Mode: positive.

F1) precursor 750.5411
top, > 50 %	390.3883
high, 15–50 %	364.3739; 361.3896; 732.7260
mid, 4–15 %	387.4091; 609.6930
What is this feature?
The ion is C43H77NO7P+. This scan alone may not settle the call. RT 3344 s.

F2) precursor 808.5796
top, > 50 %	184.0732; 625.5166; 749.5087 [C41H75NaO8P+]
high, 15–50 %	146.9818 [C2H5NaO4P+]; 808.5825 [precursor]; 603.5348
mid, 4–15 %	185.0769
What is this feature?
Best ion formula, uncertain: C44H84NNaO8P+. This scan alone may not settle the call. Estimated probability 0.56. RT 3401 s.

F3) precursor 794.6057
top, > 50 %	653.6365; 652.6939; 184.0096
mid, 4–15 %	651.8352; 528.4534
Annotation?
Best ion formula, uncertain: C46H85NO7P+. This scan alone may not settle the call. Some main peaks are unassigned, so the spectrum may be mixed. RT 3396 s.

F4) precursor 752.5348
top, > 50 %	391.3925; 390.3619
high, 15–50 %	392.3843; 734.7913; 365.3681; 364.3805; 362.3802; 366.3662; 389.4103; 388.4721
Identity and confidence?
Best ion formula, uncertain: C41H80KNO6P+. Another ion of the same compound would help confirm this. RT 3338 s.

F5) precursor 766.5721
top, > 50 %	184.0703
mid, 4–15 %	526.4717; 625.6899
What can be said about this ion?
The ion is C44H81NO7P+. RT 3290 s.

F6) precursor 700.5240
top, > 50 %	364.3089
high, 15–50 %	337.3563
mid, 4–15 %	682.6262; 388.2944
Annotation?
Tentatively the lipid PE 34:1 (C39H76NO8P, [M+H-H2O]+). This scan alone may not settle the call. Estimated probability 0.67. RT 3341 s.

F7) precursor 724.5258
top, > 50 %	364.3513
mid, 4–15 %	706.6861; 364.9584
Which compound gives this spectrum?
The ion is C41H75NO7P+. This scan alone may not settle the call. Some main peaks are unassigned, so the spectrum may be mixed. RT 3316 s.

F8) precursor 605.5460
top, > 50 %	265.2148 [C17H29O2+]
high, 15–50 %	267.2607; 247.2354; 321.3359; 531.5694
mid, 4–15 %	135.0778; 151.1051; 149.1000; 137.0323; 165.1388
What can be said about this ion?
Ion C39H73O4+, likely [M+H-H2O]+ of C39H74O5; structure open. Class: Glycerolipids. This scan alone may not settle the call. Estimated probability 0.88. RT 3241 s.

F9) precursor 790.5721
top, > 50 %	184.0370 [C4H11NO5P+]
high, 15–50 %	605.6846
mid, 4–15 %	550.4952; 649.6539
Annotation?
Ion C46H81NO7P+, likely [M+H]+ of C46H80NO7P; structure open. Class: Glycerophospholipids. Estimated probability 0.81. RT 3262 s.

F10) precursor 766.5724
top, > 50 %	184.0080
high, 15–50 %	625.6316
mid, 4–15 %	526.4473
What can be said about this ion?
Probably PC 36:3, C44H82NO8P, as [M+H-H2O]+. Estimated probability 0.72. RT 3351 s.

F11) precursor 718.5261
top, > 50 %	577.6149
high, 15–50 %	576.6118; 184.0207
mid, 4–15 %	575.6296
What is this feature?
Best ion formula, uncertain: C39H75NO8P+. What was isolated is the M+2 isotope of that ion. RT 3225 s.

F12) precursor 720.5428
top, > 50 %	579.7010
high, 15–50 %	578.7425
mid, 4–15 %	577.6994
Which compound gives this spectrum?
Best ion formula, uncertain: C39H77NO8P+. What was isolated is the M+2 isotope of that ion. RT 3372 s.

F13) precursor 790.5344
top, > 50 %	649.5193 [C43H69O4+]
high, 15–50 %	184.0731 [C5H15NO4P+]
mid, 4–15 %	265.2524 [C18H33O+]; 605.5507 [C39H73O4+]; 95.0853 [C7H11+]; 339.2894 [C21H39O3+]; 131.0854 [C10H11+]; 121.1011 [C9H13+]; 91.0539 [C7H7+]; 135.1168 [C10H15+]
Identity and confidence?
Best ion formula, uncertain: C45H77NO8P+. This scan alone may not settle the call. Estimated probability 0.79. RT 3200 s.

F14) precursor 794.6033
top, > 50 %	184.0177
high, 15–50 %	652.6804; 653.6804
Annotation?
Best ion formula, uncertain: C46H85NO7P+. Some main peaks are unassigned, so the spectrum may be mixed. RT 3332 s.

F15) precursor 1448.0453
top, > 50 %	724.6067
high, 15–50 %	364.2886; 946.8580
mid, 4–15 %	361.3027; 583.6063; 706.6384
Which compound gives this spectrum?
Best ion formula, uncertain: C82H149N2O14P2+. Another ion of the same compound would help confirm this. Some main peaks are unassigned, so the spectrum may be mixed. RT 3322 s.

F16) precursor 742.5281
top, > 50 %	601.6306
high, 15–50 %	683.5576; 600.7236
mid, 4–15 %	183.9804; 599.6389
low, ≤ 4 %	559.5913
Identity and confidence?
Best ion formula, uncertain: C41H75NO8P+. What was isolated is the M+2 isotope of that ion. RT 3205 s.

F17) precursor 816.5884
top, > 50 %	184.0289 [C8H9O3P+•]
high, 15–50 %	550.4565; 675.6456
mid, 4–15 %	631.7045
low, ≤ 4 %	506.5029
What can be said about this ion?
Tentatively the lipid PC 40:6 (C48H84NO8P, [M+H-H2O]+). This scan alone may not settle the call. Estimated probability 0.68. RT 3260 s.

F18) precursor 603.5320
top, > 50 %	265.2535 [C18H33O+]
high, 15–50 %	321.3100; 247.2237; 529.6121
mid, 4–15 %	149.0790; 135.0239
low, ≤ 4 %	163.1481; 151.1778; 547.6210; 165.1192
Identity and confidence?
Best ion formula, uncertain: C39H71O4+. Estimated probability 0.82. RT 3397 s.

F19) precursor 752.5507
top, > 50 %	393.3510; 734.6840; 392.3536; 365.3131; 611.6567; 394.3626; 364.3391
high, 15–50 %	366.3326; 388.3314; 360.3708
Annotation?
Best ion formula, uncertain: C43H77NO7P+. What was isolated is the M+2 isotope of that ion. RT 3398 s.

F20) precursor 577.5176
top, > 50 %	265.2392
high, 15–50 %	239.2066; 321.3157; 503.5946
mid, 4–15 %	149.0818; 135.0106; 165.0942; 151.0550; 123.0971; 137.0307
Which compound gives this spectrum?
The ion is C37H69O4+. This scan alone may not settle the call. Some main peaks are unassigned, so the spectrum may be mixed. RT 3362 s.

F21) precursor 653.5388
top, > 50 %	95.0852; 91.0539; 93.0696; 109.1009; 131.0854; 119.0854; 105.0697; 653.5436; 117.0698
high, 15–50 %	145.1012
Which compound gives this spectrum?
By mass alone: 145.1012 C11H13+, 131.0854 C10H11+, 119.0854 C9H11+, 117.0698 C9H9+, 109.1009 C8H13+, 105.0697 C8H9+, 95.0852 C7H11+, 93.0696 C7H9+, 91.0539 C7H7+. Often a marker: 91.0539 (benzyl or tropylium); isomers are possible. No confident formula. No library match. RT 3382 s.

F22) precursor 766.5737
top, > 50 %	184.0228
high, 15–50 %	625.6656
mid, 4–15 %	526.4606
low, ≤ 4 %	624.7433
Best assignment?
Best ion formula, uncertain: C44H81NO7P+. RT 3414 s.

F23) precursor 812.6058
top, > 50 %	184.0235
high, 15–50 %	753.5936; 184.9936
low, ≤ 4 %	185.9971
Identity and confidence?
Tentatively the lipid PC 38:4 (C46H84NO8P, [M+H]+). What was isolated is the M+2 isotope of that ion. Estimated probability 0.55. RT 3267 s.

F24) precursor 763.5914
top, > 50 %	184.0733 [C5H15NO4P+]
high, 15–50 %	185.0769; 186.0777 [C11H10N2O+•]
Which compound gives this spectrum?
Best ion formula, uncertain: C41H84N2O8P+. Estimated probability 0.68. RT 3367 s.

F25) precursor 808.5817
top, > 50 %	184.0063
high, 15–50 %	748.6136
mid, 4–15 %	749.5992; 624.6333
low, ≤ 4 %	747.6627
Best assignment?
Best ion formula, uncertain: C46H83NO8P+. Another ion of the same compound would help confirm this. Estimated probability 0.70. RT 3229 s.

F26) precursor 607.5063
top, > 50 %	279.2681 [C19H35O+]
high, 15–50 %	95.0853 [C7H11+]; 93.0696 [C7H9+]; 121.1011 [C9H13+]; 97.0646 [C6H9O+]; 607.5072 [precursor]; 109.1011 [C8H13+]; 135.1168 [C10H15+]; 107.0853 [C8H11+]; 97.1009 [C7H13+]
Best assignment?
Best ion formula, uncertain: C41H67O3+. RT 3284 s.

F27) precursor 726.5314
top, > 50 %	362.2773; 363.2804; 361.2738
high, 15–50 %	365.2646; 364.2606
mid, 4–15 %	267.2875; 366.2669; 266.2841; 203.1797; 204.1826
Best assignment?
Best ion formula, uncertain: C41H75NO7P+. What was isolated is the M+2 isotope of that ion. Estimated probability 0.58. RT 3319 s.

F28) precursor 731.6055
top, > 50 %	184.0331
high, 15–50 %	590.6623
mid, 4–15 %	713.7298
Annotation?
Best ion formula, uncertain: C41H84N2O6P+. This scan alone may not settle the call. Some main peaks are unassigned, so the spectrum may be mixed. RT 3346 s.

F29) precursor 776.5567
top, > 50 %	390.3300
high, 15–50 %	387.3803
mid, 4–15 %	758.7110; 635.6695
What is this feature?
The ion is C45H79NO7P+. Class: Glycerophospholipids. This scan alone may not settle the call. Estimated probability 0.97. RT 3373 s.

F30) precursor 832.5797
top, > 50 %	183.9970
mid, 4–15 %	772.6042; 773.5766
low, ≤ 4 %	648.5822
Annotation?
Best ion formula, uncertain: C48H83NO8P+. This scan alone may not settle the call. Some main peaks are unassigned, so the spectrum may be mixed. RT 3187 s.

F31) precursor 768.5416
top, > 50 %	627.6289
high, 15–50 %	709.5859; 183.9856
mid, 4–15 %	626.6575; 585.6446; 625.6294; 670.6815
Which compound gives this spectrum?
Best ion formula, uncertain: C43H77NO8P+. What was isolated is the M+2 isotope of that ion. RT 3234 s.

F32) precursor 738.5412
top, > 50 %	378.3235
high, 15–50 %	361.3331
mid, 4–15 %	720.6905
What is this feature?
The ion is C42H77NO7P+. This scan alone may not settle the call. RT 3392 s.

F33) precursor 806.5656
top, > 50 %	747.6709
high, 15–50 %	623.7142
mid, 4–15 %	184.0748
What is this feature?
Best ion formula, uncertain: C46H81NO8P+. Some main peaks are unassigned, so the spectrum may be mixed. RT 3231 s.

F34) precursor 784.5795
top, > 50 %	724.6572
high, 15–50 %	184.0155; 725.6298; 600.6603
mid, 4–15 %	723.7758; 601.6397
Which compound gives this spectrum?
Best ion formula, uncertain: C44H83NO8P+. This scan alone may not settle the call. Some main peaks are unassigned, so the spectrum may be mixed. RT 3323 s.

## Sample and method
Source: Papio anubis
Mass spectrometer: LTQ Orbitrap Velos (Thermo Scientific)
Sample metadata: material: fetal cardiac tissue
Title: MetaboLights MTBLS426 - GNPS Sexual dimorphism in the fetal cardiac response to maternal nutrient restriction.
